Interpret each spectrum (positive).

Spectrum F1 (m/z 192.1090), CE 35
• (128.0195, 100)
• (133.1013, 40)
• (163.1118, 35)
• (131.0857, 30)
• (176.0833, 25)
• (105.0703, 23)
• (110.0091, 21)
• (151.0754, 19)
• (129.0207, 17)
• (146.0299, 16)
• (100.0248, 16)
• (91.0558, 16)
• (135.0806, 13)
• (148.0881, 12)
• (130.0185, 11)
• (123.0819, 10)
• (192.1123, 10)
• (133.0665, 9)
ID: No formula scored well. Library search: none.

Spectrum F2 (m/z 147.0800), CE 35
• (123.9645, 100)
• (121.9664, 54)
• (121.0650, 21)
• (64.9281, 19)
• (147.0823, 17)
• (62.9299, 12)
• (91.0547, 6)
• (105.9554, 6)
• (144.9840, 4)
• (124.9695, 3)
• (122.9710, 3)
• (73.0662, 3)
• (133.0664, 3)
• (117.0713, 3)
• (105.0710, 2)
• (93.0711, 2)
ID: Reads as inorganic or metal-containing ion. (p = 0.80).

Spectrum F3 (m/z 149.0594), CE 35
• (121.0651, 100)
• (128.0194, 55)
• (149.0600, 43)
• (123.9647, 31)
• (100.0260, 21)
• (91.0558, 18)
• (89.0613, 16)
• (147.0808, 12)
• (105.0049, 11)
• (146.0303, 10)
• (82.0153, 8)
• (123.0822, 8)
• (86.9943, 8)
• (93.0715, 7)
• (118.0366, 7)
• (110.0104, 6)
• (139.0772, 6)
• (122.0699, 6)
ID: The ion is C9H9O2+.

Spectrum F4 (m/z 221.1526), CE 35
• (221.1536, 100) <C14H21O2+ precursor>
• (206.1302, 81) <C13H18O2+•>
• (164.0832, 78) <C10H12O2+•>
• (193.1224, 49) <C12H17O2+>
• (191.1065, 47) <C12H15O2+>
• (151.0754, 41) <C9H11O2+>
• (179.1067, 33) <C11H15O2+>
• (207.1336, 14)
• (121.0651, 14) <C8H9O+>
• (163.1117, 10) <C11H15O+>
• (165.0867, 10)
• (134.0729, 9) <C9H10O+•>
• (194.1259, 8)
• (192.1098, 8)
• (133.1013, 6) <C10H13+>
• (178.0990, 6)
• (91.0548, 6) <C7H7+>
• (149.0599, 5) <C9H9O2+>
ID: C14H21O2+; most likely C14H20O2 as [M+H]+. No structure assigned. (p = 0.74).

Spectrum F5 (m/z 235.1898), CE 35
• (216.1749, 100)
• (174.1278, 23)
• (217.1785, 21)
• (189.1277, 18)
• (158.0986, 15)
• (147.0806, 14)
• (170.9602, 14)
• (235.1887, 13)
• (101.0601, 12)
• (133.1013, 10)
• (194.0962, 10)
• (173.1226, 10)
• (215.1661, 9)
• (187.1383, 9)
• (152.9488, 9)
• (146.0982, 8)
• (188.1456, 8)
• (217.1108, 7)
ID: No formula scored well. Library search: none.

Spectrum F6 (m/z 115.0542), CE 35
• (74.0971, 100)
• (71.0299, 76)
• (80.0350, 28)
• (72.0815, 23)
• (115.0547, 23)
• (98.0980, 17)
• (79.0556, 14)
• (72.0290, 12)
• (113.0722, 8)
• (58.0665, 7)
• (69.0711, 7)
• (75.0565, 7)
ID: The ion is C9H7+. Another ion of the same compound would help confirm this.

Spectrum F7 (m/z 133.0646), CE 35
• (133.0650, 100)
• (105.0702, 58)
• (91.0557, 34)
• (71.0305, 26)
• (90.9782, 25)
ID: The ion is C9H9O+.

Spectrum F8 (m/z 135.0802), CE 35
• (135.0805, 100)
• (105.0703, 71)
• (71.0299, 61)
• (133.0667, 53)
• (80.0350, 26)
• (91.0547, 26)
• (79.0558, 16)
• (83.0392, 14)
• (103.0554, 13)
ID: C9H11O+; most likely C9H10O as [M+H]+. No structure assigned.

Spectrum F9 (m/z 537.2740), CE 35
• (318.1132, 100) <C14H22O6S+•>
• (300.1025, 87) <C14H20O5S+•>
• (285.0800, 54)
• (236.1645, 42) <C14H22NO2+>
• (316.0966, 30) <C12H18N3O5S+>
• (320.1107, 30) <C14H16N4O5+•>
• (283.0627, 29)
• (302.1008, 25) <C14H14N4O4+•>
• (298.0862, 23) <C12H16N3O4S+>
• (270.0549, 19)
• (319.1157, 17)
• (287.0772, 17) <C13H11N4O4+>
• (301.1064, 16)
• (537.2749, 15) <C26H41N4O6S+ precursor>
• (286.0505, 13)
• (341.1286, 10) <C14H21N4O4S+>
• (286.0829, 10)
• (301.0736, 9) <C13H17O6S+>
ID: Ion formula probably C26H41N4O6S+. (p = 0.56).

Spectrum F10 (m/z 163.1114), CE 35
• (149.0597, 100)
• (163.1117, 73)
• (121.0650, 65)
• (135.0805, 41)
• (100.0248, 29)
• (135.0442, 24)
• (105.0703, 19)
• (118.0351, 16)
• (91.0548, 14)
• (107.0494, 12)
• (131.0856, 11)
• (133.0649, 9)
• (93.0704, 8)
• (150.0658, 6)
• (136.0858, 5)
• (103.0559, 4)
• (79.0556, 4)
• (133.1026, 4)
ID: Neutral losses: C2H4 to 135.0805, CH4O to 131.0856, C3H6 to 121.0650, C4H8 to 107.0494. Low-mass fragments fit 135.0805 C9H11O+, 131.0856 C10H11+, 121.0650 C8H9O+, 107.0494 C7H7O+, 105.0703 C8H9+. No formula scored well. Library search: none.

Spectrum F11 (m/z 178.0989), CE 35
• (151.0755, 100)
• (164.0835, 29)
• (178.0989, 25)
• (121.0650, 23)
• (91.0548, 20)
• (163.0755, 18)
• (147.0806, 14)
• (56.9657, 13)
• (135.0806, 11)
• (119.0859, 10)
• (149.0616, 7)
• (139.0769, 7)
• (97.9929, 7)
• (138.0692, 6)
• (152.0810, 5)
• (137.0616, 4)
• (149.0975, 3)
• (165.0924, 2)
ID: Low-mass fragments fit 151.0755 C9H11O2+, 135.0806 C9H11O+, 121.0650 C8H9O+, 119.0859 C9H11+. Ranked ion formulas (unconfirmed): C7H17NO2P+, score 0.45. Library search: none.

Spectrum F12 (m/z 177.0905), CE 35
• (151.0755, 100) <C9H11O2+>
• (177.0912, 76)
• (91.0548, 49) <C7H7+>
• (163.0755, 41) <C10H11O2+>
• (147.0805, 34) <C10H11O+>
• (121.0651, 32) <C8H9O+>
• (164.0831, 30) <C10H12O2+•>
• (119.0858, 29) <C9H11+>
• (135.0806, 26) <C9H11O+>
• (149.0602, 13) <C9H9O2+>
• (149.0963, 12) <C10H13O+>
• (117.0704, 10) <C9H9+>
• (138.0693, 7)
• (105.0714, 7)
• (139.0771, 7)
• (175.0892, 6)
• (107.0507, 6)
• (132.0587, 5)
ID: Ion formula probably C11H13O2+. (p = 0.80).

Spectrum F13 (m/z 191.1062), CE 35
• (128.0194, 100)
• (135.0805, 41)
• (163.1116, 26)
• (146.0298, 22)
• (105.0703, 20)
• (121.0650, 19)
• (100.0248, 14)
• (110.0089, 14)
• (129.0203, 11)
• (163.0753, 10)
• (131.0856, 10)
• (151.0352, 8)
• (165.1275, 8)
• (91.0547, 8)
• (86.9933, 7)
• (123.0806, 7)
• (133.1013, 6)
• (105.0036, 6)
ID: Ion formula probably C12H15O2+. This spectrum alone may not be enough to confirm it. Some main peaks are unassigned, so the spectrum may be mixed.

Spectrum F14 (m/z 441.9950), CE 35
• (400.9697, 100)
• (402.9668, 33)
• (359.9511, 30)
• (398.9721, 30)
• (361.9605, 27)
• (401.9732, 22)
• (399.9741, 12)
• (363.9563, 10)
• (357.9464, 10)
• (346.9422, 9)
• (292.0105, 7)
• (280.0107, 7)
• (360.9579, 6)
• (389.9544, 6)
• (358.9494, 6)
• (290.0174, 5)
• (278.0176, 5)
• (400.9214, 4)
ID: Reads as inorganic or metal-containing ion. (p = 0.80).

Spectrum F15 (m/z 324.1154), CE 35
• (199.0519, 100) <C10H12ClO2+ (*CCc1cc(OC)c(Cl)cc1OC)>
• (184.0285, 66) <C9H9ClO2+•>
• (109.0451, 44) <C7H6F+ fluorobenzyl>
• (324.1159, 41) <C17H20ClFNO2+ precursor>
• (201.0489, 27)
• (164.0832, 17) <C7H15ClNO+>
• (186.0254, 14)
• (200.0553, 12)
• (185.0319, 8)
• (169.0051, 5) <C8H6ClO2+>
• (110.0483, 3)
• (134.0724, 3)
• (103.0546, 3)
• (149.0600, 2)
ID: [M+H]+ of C17H19ClFNO2, probably 25C-NBF, COc1cc(CCNCc2ccccc2F)c(OC)cc1Cl. Class: Benzene and substituted derivatives. (p = 0.74).
Ranked candidates for C17H19ClFNO2 [M+H]+: 25C-NBF, COc1cc(CCNCc2ccccc2F)c(OC)cc1Cl, p=0.74; other, p=0.26

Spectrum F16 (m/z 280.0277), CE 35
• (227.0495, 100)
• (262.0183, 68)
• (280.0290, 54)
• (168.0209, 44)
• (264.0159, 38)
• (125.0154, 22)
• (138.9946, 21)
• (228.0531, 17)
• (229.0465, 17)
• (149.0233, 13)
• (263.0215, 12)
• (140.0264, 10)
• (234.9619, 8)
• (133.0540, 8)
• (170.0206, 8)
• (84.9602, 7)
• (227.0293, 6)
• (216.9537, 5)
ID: Reads as calcium adduct ion (CaC11H13N2O2Cl+). (p = 0.52).

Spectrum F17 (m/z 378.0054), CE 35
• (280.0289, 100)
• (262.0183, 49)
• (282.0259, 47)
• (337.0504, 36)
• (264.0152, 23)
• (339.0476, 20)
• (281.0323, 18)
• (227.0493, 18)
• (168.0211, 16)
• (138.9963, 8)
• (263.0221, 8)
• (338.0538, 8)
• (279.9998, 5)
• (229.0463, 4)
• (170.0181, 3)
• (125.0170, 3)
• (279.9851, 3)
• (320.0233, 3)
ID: Neutral losses: H3PO4 to 280.0289. No formula scored well. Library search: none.

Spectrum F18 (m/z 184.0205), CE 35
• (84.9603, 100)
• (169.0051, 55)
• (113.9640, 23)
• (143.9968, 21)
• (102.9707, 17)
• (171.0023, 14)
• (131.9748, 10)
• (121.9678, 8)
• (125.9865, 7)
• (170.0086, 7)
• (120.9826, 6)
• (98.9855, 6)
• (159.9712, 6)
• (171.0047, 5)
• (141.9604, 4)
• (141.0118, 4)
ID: Reads as inorganic or metal-containing ion. (p = 0.80).

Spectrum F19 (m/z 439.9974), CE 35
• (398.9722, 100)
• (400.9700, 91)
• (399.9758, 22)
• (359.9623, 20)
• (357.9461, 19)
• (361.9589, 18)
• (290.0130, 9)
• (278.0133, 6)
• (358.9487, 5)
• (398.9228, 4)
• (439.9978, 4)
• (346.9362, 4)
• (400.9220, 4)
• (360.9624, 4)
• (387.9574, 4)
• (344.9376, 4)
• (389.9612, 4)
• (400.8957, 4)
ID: Reads as inorganic or metal-containing ion. (p = 0.80).

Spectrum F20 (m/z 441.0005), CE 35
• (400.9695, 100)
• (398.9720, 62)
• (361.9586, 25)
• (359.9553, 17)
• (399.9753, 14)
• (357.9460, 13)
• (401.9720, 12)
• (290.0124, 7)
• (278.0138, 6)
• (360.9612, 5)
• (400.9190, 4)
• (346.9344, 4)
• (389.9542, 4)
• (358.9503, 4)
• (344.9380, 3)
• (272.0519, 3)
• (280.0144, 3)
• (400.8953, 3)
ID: Reads as inorganic or metal-containing ion. (p = 0.80).

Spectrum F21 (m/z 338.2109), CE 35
• (161.0961, 100) <C11H13O+>
• (133.0652, 42) <C9H9O+>
• (338.2119, 21) <C22H28NO2+ precursor>
• (162.1017, 10)
• (250.9417, 5)
ID: Ion formula probably C22H28NO2+. (p = 0.57).

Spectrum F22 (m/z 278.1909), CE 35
• (278.1913, 100) <C17H25FNO+ precursor>
• (109.0451, 67) <C7H6F+ fluorobenzyl>
• (154.1589, 25) <C10H20N+ (*C(CCCCC)N1CCCC1)>
• (123.0246, 16) <C7H4FO+ (*C(=O)c1ccc(F)cc1)>
• (70.0659, 8) <C4H8N+ pyrrolinium (proline/pyrrolidine immonium)>
• (207.1198, 7)
• (137.0397, 6) <C8H6FO+>
• (125.0401, 6) <C7H6FO+ (*C(=O)c1ccc(F)cc1)>
• (110.0488, 5)
• (72.0816, 5) <C4H10N+ (*N1CCCC1)>
• (84.0817, 4) <C5H10N+>
• (155.1622, 3)
• (123.0610, 2)
• (149.0234, 2)
• (151.0556, 1)
ID: [M+H]+ of C17H24FNO, probably 1-(4-fluorophenyl)-2-pyrrolidin-1-ylheptan-1-one, CCCCCC(C(=O)c1ccc(F)cc1)N1CCCC1. Class: Organooxygen compounds. (p = 0.72).
Ranked candidates for C17H24FNO [M+H]+: 1-(4-fluorophenyl)-2-pyrrolidin-1-ylheptan-1-one, CCCCCC(C(=O)c1ccc(F)cc1)N1CCCC1, p=0.72; other, p=0.28

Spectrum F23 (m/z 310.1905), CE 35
• (74.0972, 100) <C4H12N+>
• (237.1022, 13) <C15H13N2O+>
• (194.0965, 10) <C14H12N+>
• (75.1006, 5)
• (237.1062, 3)
• (194.0995, 2)
• (238.1055, 2)
• (238.1089, 2)
ID: Ion formula probably C19H24N3O+. (p = 0.89).

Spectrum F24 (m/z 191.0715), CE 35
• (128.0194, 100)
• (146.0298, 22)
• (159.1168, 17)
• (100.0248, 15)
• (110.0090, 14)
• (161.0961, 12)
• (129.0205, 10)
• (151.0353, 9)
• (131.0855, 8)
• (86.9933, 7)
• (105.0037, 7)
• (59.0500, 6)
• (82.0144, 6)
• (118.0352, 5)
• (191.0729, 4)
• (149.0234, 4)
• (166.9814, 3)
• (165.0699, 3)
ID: Low-mass fragments fit 131.0855 C10H11+. No formula scored well. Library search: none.

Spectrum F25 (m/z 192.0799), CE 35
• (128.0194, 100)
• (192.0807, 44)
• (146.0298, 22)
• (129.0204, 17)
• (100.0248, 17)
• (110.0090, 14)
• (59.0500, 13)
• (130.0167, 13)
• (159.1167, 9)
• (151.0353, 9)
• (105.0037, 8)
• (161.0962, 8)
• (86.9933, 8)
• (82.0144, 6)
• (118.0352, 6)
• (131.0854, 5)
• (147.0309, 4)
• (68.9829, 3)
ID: Low-mass fragments fit 131.0854 C10H11+. No formula scored well. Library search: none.
